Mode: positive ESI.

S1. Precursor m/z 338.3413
338.3417:100[C22H44NO+ precursor] 83.0863:37[C6H11+] 69.0707:36[C5H9+] 97.1016:30[C7H13+] 57.0709:23[C4H9+] 321.3159:20[C22H41O+ (loss of NH3)] 95.0860:18[C7H11+] 71.0864:16[C5H11+] 81.0705:12[C6H9+] 121.1016:12[C9H13+] 100.0761:11[C5H10NO+] 55.0551:11[C4H7+] 67.0550:10[C5H7+] 303.3039:9[C22H39+ (loss of H2O + NH3)] 114.0918:9[C6H12NO+] 93.0706:9[C7H9+] 109.1015:9[C8H13+] 111.1172:8[C8H15+] 135.1168:8[C10H15+] 85.1019:8[C6H13+] 294.1119:8 323.1155:8 322.1071:4 107.0860:4[C8H11+] 86.0605:4[C4H8NO+] 149.1327:4[C11H17+] 97.0653:4[C6H9O+] 79.0549:3[C6H7+]
Interpretation: A weak lead: FA 22:1 amide, C22H43NO, [M+H]+. Collision energy 27.5.

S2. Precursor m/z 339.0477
177.0545:100[C10H9O3+] 145.0284:58[C9H5O2+] 339.0471:47[C16H12NaO7+ precursor] 147.0440:43[C9H7O2+] 122.0683:27 121.0653:22[C8H9O+] 311.0756:14 69.0346:11 117.0339:7[C8H5O+] 321.0605:6 70.0660:5 97.0290:5[C5H5O2+] 100.0763:5 233.0598:5 293.0613:5 84.0452:5 84.0817:5 120.0814:5 86.0973:4 237.0277:4 163.0384:4[C9H7O3+]
Interpretation: Likely formula C16H12O7 ([M+Na]+, ion C16H12NaO7+). Collision energy 27.5.
Structure candidates for C16H12O7 [M+Na]+, most likely first: Rhamnetin, COc1cc(O)c2c(=O)c(O)c(-c3ccc(O)c(O)c3)oc2c1, p=0.25 | Tamarixetin, COc1ccc(-c2oc3cc(O)cc(O)c3c(=O)c2O)cc1O, p=0.07 | Isorhamnetin, COc1cc(-c2oc3cc(O)cc(O)c3c(=O)c2O)ccc1O, p=0.04 | none of these, p=0.64

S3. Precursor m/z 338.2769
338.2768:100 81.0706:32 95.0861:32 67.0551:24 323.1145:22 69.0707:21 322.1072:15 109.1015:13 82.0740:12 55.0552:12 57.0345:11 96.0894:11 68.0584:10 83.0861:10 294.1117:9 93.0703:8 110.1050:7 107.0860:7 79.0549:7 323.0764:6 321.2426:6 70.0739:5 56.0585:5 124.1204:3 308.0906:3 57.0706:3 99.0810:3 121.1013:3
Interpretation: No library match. No formula scored well. Fragments with one fitting formula: 121.1013 C9H13+, 109.1015 C8H13+, 107.0860 C8H11+, 99.0810 C6H11O+, 95.0861 C7H11+, 93.0703 C7H9+, 83.0861 C6H11+, 81.0706 C6H9+, 79.0549 C6H7+. Collision energy 27.5.

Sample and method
Source given for the study: Coptis chinensis
MS platform: Q Exactive
Study: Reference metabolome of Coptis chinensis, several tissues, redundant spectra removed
